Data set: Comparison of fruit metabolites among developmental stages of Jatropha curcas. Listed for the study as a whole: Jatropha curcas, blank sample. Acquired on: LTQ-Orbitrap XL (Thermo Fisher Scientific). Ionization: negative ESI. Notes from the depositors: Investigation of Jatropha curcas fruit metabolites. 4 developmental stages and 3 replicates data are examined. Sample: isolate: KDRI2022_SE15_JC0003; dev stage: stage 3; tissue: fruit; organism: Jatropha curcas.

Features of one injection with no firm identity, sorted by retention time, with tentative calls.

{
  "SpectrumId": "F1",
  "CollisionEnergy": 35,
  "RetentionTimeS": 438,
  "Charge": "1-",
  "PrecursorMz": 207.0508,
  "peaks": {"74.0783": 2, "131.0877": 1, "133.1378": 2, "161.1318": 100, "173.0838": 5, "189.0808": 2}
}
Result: Tentative composition C7H11O7-. This ion alone may not settle the call. Some main peaks are unassigned, so the spectrum may be mixed.

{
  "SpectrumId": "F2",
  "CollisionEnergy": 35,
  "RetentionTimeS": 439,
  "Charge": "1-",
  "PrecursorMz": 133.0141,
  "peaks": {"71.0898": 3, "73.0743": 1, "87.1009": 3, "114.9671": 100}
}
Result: Tentative composition C4H5O5-. This scan alone may not settle the call. Some main peaks are unassigned, so the spectrum may be mixed.

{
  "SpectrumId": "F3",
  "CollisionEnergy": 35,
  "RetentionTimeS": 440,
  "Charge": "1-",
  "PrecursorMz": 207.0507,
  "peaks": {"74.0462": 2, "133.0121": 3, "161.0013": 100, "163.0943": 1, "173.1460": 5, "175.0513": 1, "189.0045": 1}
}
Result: Tentative composition C7H11O7-. This ion alone may not settle the call. Some main peaks are unassigned, so the spectrum may be mixed.

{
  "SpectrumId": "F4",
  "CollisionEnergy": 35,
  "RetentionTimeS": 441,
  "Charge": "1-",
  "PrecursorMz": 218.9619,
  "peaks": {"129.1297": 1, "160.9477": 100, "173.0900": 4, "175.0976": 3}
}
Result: Tentative composition C8H5Cl2O3-. This scan alone may not settle the call. Some main peaks are unassigned, so the spectrum may be mixed.

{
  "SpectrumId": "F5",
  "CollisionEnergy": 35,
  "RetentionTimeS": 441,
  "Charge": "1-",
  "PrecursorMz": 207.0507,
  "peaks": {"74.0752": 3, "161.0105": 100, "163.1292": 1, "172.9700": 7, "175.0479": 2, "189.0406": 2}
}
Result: Tentative composition C7H11O7-. This ion alone may not settle the call. (p = 0.74).
Annotated peaks: 161.0105 = C5H5O6- (loss of C2H6O)

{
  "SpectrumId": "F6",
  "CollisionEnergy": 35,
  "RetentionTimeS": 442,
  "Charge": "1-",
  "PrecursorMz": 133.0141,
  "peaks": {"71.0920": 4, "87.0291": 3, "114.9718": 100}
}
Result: Likely inorganic or metal-containing ion. (p = 0.80)

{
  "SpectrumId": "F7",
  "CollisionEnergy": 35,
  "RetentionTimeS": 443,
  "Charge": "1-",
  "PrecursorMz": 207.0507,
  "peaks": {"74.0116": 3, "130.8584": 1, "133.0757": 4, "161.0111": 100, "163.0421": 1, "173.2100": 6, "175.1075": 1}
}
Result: Tentative composition C7H11O7-. This ion alone may not settle the call. Some main peaks are unassigned, so the spectrum may be mixed.

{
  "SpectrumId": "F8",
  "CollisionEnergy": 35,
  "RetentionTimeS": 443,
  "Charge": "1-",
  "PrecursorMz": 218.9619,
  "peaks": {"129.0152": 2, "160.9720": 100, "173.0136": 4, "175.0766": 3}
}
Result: Likely inorganic or metal-containing ion. (p = 0.80)

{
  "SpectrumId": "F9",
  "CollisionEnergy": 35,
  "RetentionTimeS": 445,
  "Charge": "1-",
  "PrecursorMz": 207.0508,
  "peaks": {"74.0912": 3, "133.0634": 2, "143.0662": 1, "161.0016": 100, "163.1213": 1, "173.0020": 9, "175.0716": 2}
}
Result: Tentative composition C7H11O7-. This ion alone may not settle the call. Some main peaks are unassigned, so the spectrum may be mixed.

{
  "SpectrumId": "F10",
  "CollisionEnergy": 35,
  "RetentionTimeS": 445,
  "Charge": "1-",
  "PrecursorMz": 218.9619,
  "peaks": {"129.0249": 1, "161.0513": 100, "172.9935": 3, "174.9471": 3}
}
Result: Tentative composition C8H5Cl2O3-. This scan alone may not settle the call. Some main peaks are unassigned, so the spectrum may be mixed.

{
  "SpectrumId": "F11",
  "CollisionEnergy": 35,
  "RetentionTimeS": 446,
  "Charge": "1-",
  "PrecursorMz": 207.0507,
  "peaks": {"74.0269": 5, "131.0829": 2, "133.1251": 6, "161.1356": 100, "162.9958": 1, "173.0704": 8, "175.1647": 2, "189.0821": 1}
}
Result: Tentative composition C7H11O7-. This ion alone may not settle the call. Some main peaks are unassigned, so the spectrum may be mixed.

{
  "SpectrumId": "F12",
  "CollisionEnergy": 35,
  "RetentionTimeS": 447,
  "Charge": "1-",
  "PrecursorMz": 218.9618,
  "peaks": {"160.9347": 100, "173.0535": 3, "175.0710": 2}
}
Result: Tentative composition C8H5Cl2O3-. This scan alone may not settle the call. Some main peaks are unassigned, so the spectrum may be mixed.

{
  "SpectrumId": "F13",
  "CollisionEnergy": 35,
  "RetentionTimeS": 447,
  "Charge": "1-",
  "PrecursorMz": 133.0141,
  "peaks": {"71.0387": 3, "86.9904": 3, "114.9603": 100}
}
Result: Tentative composition C4H5O5-. This scan alone may not settle the call. Some main peaks are unassigned, so the spectrum may be mixed.

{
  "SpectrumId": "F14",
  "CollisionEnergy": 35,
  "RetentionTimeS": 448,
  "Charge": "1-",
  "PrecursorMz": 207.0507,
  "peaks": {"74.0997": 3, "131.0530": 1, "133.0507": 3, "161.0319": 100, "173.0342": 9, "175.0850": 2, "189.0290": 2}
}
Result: Tentative composition C7H11O7-. This ion alone may not settle the call. Some main peaks are unassigned, so the spectrum may be mixed.

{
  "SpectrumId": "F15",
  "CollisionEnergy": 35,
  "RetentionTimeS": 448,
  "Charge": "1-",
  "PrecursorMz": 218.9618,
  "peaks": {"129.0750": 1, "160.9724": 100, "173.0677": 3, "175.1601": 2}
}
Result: Likely inorganic or metal-containing ion. (p = 0.65)
